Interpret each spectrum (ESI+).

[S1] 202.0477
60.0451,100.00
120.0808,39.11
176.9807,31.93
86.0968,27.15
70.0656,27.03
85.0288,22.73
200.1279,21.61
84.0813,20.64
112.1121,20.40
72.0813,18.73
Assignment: Ion formula probably C9H9NNaO3+. Another ion of the same compound would help confirm this. Some main peaks are unassigned, so the spectrum may be mixed. Retention 108 s.

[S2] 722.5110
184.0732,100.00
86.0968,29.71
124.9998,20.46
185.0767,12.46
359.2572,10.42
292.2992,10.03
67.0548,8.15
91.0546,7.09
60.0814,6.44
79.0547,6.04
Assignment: Ion formula probably C41H73NO7P+. Retention 224 s.
Annotated peaks: 60.0814 C3H10N+; 67.0548 C5H7+; 79.0547 C6H7+; 86.0968 C5H12N+; 91.0546 C7H7+; 124.9998 C2H6O4P+; 184.0732 C5H15NO4P+; 292.2992 C20H38N+; 359.2572 C23H35O3+

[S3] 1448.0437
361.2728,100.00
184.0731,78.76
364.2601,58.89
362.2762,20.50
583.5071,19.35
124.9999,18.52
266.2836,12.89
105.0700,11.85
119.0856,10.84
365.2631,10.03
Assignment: Probably PE O-36:5, C41H74NO7P, as [2M+H]+. Another ion of the same compound would help confirm this. Retention 236 s.
Annotated peaks: 105.0700 C8H9+; 119.0856 C9H11+; 124.9999 C2H6O4P+; 184.0731 C5H15NO4P+; 266.2836 C18H36N+; 361.2728 C23H37O3+; 364.2601 C18H39NO4P+

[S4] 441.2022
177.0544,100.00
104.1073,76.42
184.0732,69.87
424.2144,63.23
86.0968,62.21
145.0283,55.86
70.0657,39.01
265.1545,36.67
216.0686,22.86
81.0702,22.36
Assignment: Low-mass fragments fit 104.1073 C5H14NO+, 86.0968 C5H12N+, 81.0702 C6H9+, 70.0657 C4H8N+. Possible markers: 104.1073 (choline), 70.0657 (proline immonium). Ranked ion formulas (unconfirmed): C24H29N2O6+ 0.26. Retention 150 s.

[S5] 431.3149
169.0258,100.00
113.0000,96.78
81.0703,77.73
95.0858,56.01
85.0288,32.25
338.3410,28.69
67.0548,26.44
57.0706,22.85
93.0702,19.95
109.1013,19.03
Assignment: Ion formula probably C27H43O4+. Retention 198 s.
Annotated peaks: 57.0706 C4H9+; 67.0548 C5H7+; 81.0703 C6H9+; 85.0288 C4H5O2+; 93.0702 C7H9+; 95.0858 C7H11+; 109.1013 C8H13+

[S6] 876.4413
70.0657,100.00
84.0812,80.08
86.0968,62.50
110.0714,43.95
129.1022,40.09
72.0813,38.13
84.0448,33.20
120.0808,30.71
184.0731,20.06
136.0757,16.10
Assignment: Low-mass fragments fit 120.0808 C8H10N+, 110.0714 C5H8N3+, 86.0968 C5H12N+, 84.0812 C5H10N+, 84.0448 C4H6NO+, 72.0813 C4H10N+, 70.0657 C4H8N+. Possible markers: 120.0808 (phenylalanine immonium), 110.0714 (histidine immonium), 84.0812 (lysine or pipecolate immonium). Retention 347 s.

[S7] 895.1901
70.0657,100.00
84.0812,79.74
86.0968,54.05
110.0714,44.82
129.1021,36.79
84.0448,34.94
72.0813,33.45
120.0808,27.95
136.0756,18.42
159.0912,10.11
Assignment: Low-mass fragments fit 159.0912 C10H11N2+, 120.0808 C8H10N+, 110.0714 C5H8N3+, 86.0968 C5H12N+, 84.0812 C5H10N+, 84.0448 C4H6NO+, 72.0813 C4H10N+, 70.0657 C4H8N+. Possible markers: 120.0808 (phenylalanine immonium), 110.0714 (histidine immonium), 86.0968 (leucine or isoleucine immonium). Retention 149 s.

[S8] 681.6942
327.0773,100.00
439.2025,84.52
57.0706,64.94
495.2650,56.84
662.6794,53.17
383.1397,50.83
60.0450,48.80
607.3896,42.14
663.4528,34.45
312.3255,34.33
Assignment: Low-mass fragments fit 60.0450 C2H6NO+, 57.0706 C4H9+. Retention 307 s.

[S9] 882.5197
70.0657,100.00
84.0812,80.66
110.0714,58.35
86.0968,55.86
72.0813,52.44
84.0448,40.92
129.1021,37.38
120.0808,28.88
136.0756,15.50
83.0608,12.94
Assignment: Low-mass fragments fit 120.0808 C8H10N+, 110.0714 C5H8N3+, 86.0968 C5H12N+, 84.0812 C5H10N+, 84.0448 C4H6NO+, 83.0608 C4H7N2+, 72.0813 C4H10N+, 70.0657 C4H8N+. Possible markers: 120.0808 (phenylalanine immonium), 110.0714 (histidine immonium), 86.0968 (leucine or isoleucine immonium). Retention 148 s.

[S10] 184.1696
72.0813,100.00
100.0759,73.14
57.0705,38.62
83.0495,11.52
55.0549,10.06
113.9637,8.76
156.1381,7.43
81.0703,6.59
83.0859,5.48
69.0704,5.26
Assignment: Ion formula probably C11H22NO+. Retention 153 s.
Annotated peaks: 55.0549 C4H7+; 57.0705 C4H9+; 69.0704 C5H9+; 72.0813 C4H10N+; 81.0703 C6H9+; 83.0495 C5H7O+; 83.0859 C6H11+; 100.0759 C5H10NO+; 156.1381 C9H18NO+

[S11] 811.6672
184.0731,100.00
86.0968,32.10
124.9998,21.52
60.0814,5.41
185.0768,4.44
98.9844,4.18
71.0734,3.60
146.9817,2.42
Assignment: Probably SM 42:3;O2, C47H91N2O6P, as [M+H]+. Retention 302 s.
Annotated peaks: 60.0814 C3H10N+; 86.0968 C5H12N+; 98.9844 H4O4P+; 124.9998 C2H6O4P+; 184.0731 C5H15NO4P+

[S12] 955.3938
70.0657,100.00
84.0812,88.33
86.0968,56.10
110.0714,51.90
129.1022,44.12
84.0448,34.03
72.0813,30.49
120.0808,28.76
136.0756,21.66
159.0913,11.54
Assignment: Low-mass fragments fit 159.0913 C10H11N2+, 120.0808 C8H10N+, 110.0714 C5H8N3+, 86.0968 C5H12N+, 84.0812 C5H10N+, 84.0448 C4H6NO+, 72.0813 C4H10N+, 70.0657 C4H8N+. Possible markers: 120.0808 (phenylalanine immonium), 110.0714 (histidine immonium), 86.0968 (leucine or isoleucine immonium). Retention 149 s.

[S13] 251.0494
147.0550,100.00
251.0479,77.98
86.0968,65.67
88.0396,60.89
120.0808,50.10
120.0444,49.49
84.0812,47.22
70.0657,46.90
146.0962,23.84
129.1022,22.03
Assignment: Ion formula probably C11H11N2O3S+. A better scan would help confirm this. Retention 130 s.

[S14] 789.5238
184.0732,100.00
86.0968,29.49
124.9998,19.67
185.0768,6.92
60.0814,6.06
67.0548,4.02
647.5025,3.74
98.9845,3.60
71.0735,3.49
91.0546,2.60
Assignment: Ion formula probably C45H75NO8P+. The selected precursor is its M+1 isotope peak. Retention 219 s.

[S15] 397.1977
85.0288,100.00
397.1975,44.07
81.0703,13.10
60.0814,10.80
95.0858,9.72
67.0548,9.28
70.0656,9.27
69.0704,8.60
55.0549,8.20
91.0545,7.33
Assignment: Low-mass fragments fit 95.0858 C7H11+, 91.0545 C7H7+, 85.0288 C4H5O2+, 81.0703 C6H9+, 70.0656 C4H8N+, 69.0704 C5H9+, 67.0548 C5H7+, 60.0814 C3H10N+, 55.0549 C4H7+. Possible markers: 85.0288 (the acylcarnitine marker). Retention 171 s.

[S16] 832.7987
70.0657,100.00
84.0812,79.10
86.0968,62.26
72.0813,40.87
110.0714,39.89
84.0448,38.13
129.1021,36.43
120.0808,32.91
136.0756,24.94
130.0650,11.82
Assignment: Low-mass fragments fit 130.0650 C9H8N+, 120.0808 C8H10N+, 110.0714 C5H8N3+, 86.0968 C5H12N+, 84.0812 C5H10N+, 84.0448 C4H6NO+, 72.0813 C4H10N+, 70.0657 C4H8N+. Possible markers: 120.0808 (phenylalanine immonium), 110.0714 (histidine immonium), 86.0968 (leucine or isoleucine immonium). Retention 151 s.

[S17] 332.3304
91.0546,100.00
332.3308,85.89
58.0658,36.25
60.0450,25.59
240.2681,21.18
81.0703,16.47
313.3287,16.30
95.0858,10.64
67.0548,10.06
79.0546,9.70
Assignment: Likely Benzyl-dimethyl-tetradecylammonium, CCCCCCCCCCCCCC[N+](C)(C)Cc1ccccc1 or a close isomer (C23H42N, [M]+). Class: Benzene and substituted derivatives. Retention 180 s.
Possible structures for C23H42N [M]+ (probability): 0.84 Benzyl-dimethyl-tetradecylammonium, CCCCCCCCCCCCCC[N+](C)(C)Cc1ccccc1; 0.16 other
Annotated peaks: 58.0658 C3H8N+; 67.0548 C5H7+; 79.0546 C6H7+; 81.0703 C6H9+; 91.0546 C7H7+; 95.0858 C7H11+; 240.2681 C16H34N+; 332.3308 C23H42N+ (precursor)

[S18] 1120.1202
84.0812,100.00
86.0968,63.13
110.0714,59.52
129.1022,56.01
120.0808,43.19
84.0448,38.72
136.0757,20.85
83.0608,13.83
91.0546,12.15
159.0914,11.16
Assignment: Low-mass fragments fit 159.0914 C10H11N2+, 120.0808 C8H10N+, 110.0714 C5H8N3+, 91.0546 C7H7+, 86.0968 C5H12N+, 84.0812 C5H10N+, 84.0448 C4H6NO+, 83.0608 C4H7N2+. Possible markers: 120.0808 (phenylalanine immonium), 110.0714 (histidine immonium), 84.0812 (lysine or pipecolate immonium). Retention 352 s.

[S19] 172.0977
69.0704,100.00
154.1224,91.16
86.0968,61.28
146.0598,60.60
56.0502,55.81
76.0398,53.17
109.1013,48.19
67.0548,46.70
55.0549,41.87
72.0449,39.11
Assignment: Losses from the precursor: C3H2O3 to 86.0968. Low-mass fragments fit 109.1013 C8H13+, 86.0968 C5H12N+, 76.0398 C2H6NO2+, 72.0449 C3H6NO+, 69.0704 C5H9+, 67.0548 C5H7+, 56.0502 C3H6N+, 55.0549 C4H7+. Possible markers: 86.0968 (leucine or isoleucine immonium). Retention 137 s.

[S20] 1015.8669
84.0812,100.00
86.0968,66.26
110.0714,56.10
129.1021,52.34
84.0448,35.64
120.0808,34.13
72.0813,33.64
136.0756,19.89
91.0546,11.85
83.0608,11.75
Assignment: Low-mass fragments fit 120.0808 C8H10N+, 110.0714 C5H8N3+, 91.0546 C7H7+, 86.0968 C5H12N+, 84.0812 C5H10N+, 84.0448 C4H6NO+, 83.0608 C4H7N2+, 72.0813 C4H10N+. Possible markers: 120.0808 (phenylalanine immonium), 110.0714 (histidine immonium), 84.0812 (lysine or pipecolate immonium). Retention 351 s.

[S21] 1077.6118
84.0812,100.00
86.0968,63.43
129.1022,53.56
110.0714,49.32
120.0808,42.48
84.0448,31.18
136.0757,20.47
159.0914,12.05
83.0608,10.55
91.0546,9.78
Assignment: Low-mass fragments fit 159.0914 C10H11N2+, 120.0808 C8H10N+, 110.0714 C5H8N3+, 91.0546 C7H7+, 86.0968 C5H12N+, 84.0812 C5H10N+, 84.0448 C4H6NO+, 83.0608 C4H7N2+. Possible markers: 120.0808 (phenylalanine immonium), 110.0714 (histidine immonium), 86.0968 (leucine or isoleucine immonium). Retention 150 s.

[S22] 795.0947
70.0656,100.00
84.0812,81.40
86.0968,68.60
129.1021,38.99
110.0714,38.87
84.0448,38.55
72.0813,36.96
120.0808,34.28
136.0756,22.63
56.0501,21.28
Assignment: Low-mass fragments fit 120.0808 C8H10N+, 110.0714 C5H8N3+, 86.0968 C5H12N+, 84.0812 C5H10N+, 84.0448 C4H6NO+, 72.0813 C4H10N+, 70.0656 C4H8N+, 56.0501 C3H6N+. Possible markers: 120.0808 (phenylalanine immonium), 110.0714 (histidine immonium), 86.0968 (leucine or isoleucine immonium). Retention 152 s.

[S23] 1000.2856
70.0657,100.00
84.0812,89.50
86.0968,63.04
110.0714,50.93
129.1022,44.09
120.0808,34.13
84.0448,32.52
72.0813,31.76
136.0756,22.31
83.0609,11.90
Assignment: Low-mass fragments fit 120.0808 C8H10N+, 110.0714 C5H8N3+, 86.0968 C5H12N+, 84.0812 C5H10N+, 84.0448 C4H6NO+, 83.0609 C4H7N2+, 72.0813 C4H10N+, 70.0657 C4H8N+. Possible markers: 120.0808 (phenylalanine immonium), 110.0714 (histidine immonium), 84.0812 (lysine or pipecolate immonium). Retention 347 s.

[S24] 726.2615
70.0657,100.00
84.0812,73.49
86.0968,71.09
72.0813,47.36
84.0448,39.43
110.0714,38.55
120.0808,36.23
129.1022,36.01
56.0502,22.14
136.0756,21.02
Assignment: Low-mass fragments fit 120.0808 C8H10N+, 110.0714 C5H8N3+, 86.0968 C5H12N+, 84.0812 C5H10N+, 84.0448 C4H6NO+, 72.0813 C4H10N+, 70.0657 C4H8N+, 56.0502 C3H6N+. Possible markers: 120.0808 (phenylalanine immonium), 110.0714 (histidine immonium), 86.0968 (leucine or isoleucine immonium). Retention 150 s.

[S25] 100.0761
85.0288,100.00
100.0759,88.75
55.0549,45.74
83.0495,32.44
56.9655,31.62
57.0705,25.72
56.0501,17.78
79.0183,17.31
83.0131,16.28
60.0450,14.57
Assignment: Composition C5H10NO+; not identified further. Retention 155 s.

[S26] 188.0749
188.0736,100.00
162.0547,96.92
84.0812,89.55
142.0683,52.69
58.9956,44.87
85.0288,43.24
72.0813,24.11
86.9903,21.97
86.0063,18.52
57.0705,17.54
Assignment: Ion C8H14NO2S+, likely [M+H]+ of C8H13NO2S; structure open. Class: Carboxylic acids and derivatives. Retention 129 s.
Annotated peaks: 57.0705 C4H9+; 58.9956 C2H3S+; 72.0813 C4H10N+; 84.0812 C5H10N+; 85.0288 C4H5O2+; 86.0063 C3H4NS+; 86.9903 C3H3OS+; 142.0683 C7H12NS+; 188.0736 C8H14NO2S+ (precursor)

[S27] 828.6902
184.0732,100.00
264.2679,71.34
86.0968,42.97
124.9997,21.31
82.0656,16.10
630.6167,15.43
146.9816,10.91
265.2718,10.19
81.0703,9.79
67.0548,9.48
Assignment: Low-mass fragments fit 86.0968 C5H12N+, 82.0656 C5H8N+, 81.0703 C6H9+, 67.0548 C5H7+. Retention 277 s.

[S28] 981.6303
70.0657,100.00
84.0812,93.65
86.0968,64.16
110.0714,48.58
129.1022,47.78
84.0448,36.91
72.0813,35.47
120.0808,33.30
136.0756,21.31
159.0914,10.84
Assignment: Low-mass fragments fit 159.0914 C10H11N2+, 120.0808 C8H10N+, 110.0714 C5H8N3+, 86.0968 C5H12N+, 84.0812 C5H10N+, 84.0448 C4H6NO+, 72.0813 C4H10N+, 70.0657 C4H8N+. Possible markers: 120.0808 (phenylalanine immonium), 110.0714 (histidine immonium), 84.0812 (lysine or pipecolate immonium). Retention 348 s.

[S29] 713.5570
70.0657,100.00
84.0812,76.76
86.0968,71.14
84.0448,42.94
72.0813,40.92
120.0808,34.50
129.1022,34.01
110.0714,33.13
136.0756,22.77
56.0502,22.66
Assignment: Low-mass fragments fit 120.0808 C8H10N+, 110.0714 C5H8N3+, 86.0968 C5H12N+, 84.0812 C5H10N+, 84.0448 C4H6NO+, 72.0813 C4H10N+, 70.0657 C4H8N+, 56.0502 C3H6N+. Possible markers: 120.0808 (phenylalanine immonium), 110.0714 (histidine immonium), 86.0968 (leucine or isoleucine immonium). Retention 153 s.

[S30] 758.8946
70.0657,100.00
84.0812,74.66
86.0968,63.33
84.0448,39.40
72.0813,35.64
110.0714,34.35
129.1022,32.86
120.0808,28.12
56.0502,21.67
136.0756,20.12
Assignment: Low-mass fragments fit 120.0808 C8H10N+, 110.0714 C5H8N3+, 86.0968 C5H12N+, 84.0812 C5H10N+, 84.0448 C4H6NO+, 72.0813 C4H10N+, 70.0657 C4H8N+, 56.0502 C3H6N+. Possible markers: 120.0808 (phenylalanine immonium), 110.0714 (histidine immonium), 86.0968 (leucine or isoleucine immonium). Retention 152 s.

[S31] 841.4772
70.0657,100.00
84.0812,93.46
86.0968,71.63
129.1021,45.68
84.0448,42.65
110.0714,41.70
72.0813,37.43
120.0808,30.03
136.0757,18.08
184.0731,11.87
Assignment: Low-mass fragments fit 120.0808 C8H10N+, 110.0714 C5H8N3+, 86.0968 C5H12N+, 84.0812 C5H10N+, 84.0448 C4H6NO+, 72.0813 C4H10N+, 70.0657 C4H8N+. Possible markers: 120.0808 (phenylalanine immonium), 110.0714 (histidine immonium), 84.0812 (lysine or pipecolate immonium). Retention 352 s.

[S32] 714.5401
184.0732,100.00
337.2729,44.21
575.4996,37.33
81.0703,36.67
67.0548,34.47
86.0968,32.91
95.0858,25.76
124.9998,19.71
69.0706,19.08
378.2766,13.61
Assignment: Ion formula probably C38H78NNaO7P+. Another ion of the same compound would help confirm this. Retention 249 s.
Annotated peaks: 67.0548 C5H7+; 69.0706 C5H9+; 81.0703 C6H9+; 86.0968 C5H12N+; 95.0858 C7H11+; 575.4996 C35H68NaO4+

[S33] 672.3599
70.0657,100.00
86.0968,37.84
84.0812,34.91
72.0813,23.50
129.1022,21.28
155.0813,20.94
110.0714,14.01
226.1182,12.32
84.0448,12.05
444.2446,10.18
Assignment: Low-mass fragments fit 110.0714 C5H8N3+, 86.0968 C5H12N+, 84.0812 C5H10N+, 84.0448 C4H6NO+, 72.0813 C4H10N+, 70.0657 C4H8N+. Possible markers: 86.0968 (leucine or isoleucine immonium), 84.0812 (lysine or pipecolate immonium), 70.0657 (proline immonium). Retention 138 s.

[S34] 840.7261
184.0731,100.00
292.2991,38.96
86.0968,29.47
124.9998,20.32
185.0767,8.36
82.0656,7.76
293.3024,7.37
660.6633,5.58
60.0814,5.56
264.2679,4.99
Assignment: Low-mass fragments fit 86.0968 C5H12N+, 82.0656 C5H8N+, 60.0814 C3H10N+. Retention 305 s.

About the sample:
Organism: Mus musculus
MS platform: Q Exactive Plus
Health: acute Chagas disease
Strain: C3H/HeJ
Material: oesophagus
Time: 17 days after infection
Method: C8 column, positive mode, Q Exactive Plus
Treatment: infected, carnitine
Data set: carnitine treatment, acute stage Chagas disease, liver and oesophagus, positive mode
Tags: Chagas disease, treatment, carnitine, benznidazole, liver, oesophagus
